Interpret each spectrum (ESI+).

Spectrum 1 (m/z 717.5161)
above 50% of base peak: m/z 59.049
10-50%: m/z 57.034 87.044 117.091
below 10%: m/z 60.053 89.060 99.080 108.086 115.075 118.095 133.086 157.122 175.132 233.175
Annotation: Tentative formulas, best first: C39H73O11+ (score 0.52, explains 83%); C40H69N4O7+ (score 0.10, explains 83%). The first would be C39H72O11 as [M+H]+. Assuming C39H73O11+: peaks explained: 59.049 C3H7O+, 57.034 C3H5O+. It comes off at 312 s.

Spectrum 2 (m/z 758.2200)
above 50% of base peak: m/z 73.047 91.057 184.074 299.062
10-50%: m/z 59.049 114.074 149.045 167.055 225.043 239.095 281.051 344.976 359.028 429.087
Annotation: Low-mass fragments fit 149.045 C5H9O5+, 59.049 C3H7O+. It comes off at 319 s.

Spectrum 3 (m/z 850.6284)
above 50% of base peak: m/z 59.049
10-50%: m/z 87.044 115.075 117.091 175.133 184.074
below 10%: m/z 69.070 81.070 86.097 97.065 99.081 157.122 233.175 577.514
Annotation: Low-mass fragments fit 117.091 C6H13O2+, 87.044 C4H7O2+, 59.049 C3H7O+. It comes off at 322 s.

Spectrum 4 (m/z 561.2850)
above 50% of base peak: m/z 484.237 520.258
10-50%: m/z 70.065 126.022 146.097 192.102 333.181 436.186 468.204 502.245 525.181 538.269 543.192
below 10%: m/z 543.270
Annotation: Low-mass fragments fit 146.097 C10H12N+, 70.065 C4H8N+. It comes off at 346 s.

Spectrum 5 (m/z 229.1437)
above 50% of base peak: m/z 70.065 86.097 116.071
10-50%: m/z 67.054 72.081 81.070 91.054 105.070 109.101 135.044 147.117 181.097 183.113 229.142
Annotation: Low-mass fragments fit 86.097 C5H12N+, 70.065 C4H8N+, 67.054 C5H7+. It comes off at 356 s.

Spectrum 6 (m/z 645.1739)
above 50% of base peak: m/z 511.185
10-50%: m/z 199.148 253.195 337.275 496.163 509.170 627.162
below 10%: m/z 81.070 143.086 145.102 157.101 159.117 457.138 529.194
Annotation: Low-mass fragments fit 159.117 C12H15+, 145.102 C11H13+, 143.086 C11H11+. It comes off at 359 s.

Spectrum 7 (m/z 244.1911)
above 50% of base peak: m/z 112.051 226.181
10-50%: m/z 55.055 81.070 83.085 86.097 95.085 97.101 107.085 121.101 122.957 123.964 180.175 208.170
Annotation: Peaks explained: 226.181 C13H24NO2+, 81.070 C6H9+. Likely formula C13H25NO3 ([M+H]+, ion C13H26NO3+). (p = 0.79). It comes off at 360 s.

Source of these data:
Species: Mus musculus
Instrument: Q Exactive
Treatment: Trypanosoma cruzi infection
Material: colon contents
Method: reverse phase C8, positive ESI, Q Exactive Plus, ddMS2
Time: 12 days post infection
Data set: Mice GIMap Large-Intestine Positive
Accession: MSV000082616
